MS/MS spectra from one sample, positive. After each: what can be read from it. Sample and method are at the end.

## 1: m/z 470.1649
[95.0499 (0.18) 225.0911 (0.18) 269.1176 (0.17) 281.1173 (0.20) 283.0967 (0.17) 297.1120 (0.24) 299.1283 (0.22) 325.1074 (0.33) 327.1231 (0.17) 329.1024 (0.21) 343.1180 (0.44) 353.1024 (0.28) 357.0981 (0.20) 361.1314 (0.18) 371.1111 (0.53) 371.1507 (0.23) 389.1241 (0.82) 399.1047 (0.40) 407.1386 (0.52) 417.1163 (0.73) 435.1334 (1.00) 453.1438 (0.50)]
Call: Fragments with one fitting formula: 95.0499 C6H7O+. Formula: undetermined. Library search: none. Elutes at 177 s.

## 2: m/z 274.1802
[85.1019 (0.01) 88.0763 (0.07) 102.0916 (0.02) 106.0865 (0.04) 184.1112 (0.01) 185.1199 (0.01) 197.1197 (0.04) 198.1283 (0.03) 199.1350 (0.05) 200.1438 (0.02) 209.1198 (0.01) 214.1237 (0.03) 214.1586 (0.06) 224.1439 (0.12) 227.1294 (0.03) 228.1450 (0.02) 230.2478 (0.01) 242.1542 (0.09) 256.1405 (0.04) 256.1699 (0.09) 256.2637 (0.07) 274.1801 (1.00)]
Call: Neutral losses: H2O to 256.1699, CH4O to 242.1542. Likely formula C17H23NO2 ([M+H]+, ion C17H24NO2+). Elutes at 531 s.
Ranked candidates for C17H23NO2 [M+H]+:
- COC1c2c(n(O)c3ccccc23)C(C)(C)CC1(C)C: 0.32
- not listed: 0.68

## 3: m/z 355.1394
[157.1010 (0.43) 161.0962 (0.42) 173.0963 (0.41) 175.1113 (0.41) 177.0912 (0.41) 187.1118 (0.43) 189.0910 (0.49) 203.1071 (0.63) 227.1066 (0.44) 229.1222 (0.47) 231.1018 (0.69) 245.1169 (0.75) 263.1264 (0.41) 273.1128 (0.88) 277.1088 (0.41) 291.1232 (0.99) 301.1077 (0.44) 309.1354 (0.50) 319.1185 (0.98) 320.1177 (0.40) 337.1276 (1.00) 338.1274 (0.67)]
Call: Neutral losses: 2 H2O to 319.1185, CH2O2 to 309.1354, 3 H2O to 301.1077. Likely formula C17H22O8 ([M+H]+, ion C17H23O8+). Elutes at 242 s.

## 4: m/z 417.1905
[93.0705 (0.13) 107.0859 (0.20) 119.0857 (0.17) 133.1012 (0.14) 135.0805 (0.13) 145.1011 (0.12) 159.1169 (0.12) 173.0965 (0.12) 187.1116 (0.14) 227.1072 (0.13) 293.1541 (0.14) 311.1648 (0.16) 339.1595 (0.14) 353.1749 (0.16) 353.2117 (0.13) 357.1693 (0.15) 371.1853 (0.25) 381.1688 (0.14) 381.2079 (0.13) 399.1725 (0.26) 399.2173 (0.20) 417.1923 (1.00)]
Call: Neutral losses: CH2O2 to 371.1853, CH2O2 + H2O to 353.1749. Best ion formula, uncertain: C23H29O7+. This scan alone may not settle the call. Elutes at 448 s.

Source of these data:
Source given for the study: environmental samples
Acquired on: Q Exactive
Preparation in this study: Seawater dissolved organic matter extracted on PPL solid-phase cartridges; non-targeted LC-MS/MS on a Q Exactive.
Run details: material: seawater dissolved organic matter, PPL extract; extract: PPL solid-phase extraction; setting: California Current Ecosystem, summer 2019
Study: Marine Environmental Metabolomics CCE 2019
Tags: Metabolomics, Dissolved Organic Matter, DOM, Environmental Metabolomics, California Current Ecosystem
